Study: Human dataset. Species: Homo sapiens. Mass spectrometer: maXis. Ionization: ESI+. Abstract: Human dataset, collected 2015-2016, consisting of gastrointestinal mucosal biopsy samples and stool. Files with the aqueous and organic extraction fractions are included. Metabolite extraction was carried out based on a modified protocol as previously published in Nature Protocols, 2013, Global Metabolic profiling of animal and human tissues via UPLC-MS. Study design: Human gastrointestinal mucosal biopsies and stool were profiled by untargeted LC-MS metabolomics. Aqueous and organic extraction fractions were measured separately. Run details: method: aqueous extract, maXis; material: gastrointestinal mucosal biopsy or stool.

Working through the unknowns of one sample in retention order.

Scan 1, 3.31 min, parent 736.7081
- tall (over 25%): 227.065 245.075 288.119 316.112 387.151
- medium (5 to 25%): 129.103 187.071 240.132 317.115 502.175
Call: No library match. No confident formula.

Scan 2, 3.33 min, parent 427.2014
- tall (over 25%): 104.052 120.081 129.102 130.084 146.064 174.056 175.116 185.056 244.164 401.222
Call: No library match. No confident formula.

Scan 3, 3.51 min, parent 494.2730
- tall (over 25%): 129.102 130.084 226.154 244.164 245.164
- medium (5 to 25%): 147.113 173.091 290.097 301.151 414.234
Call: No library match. No confident formula.
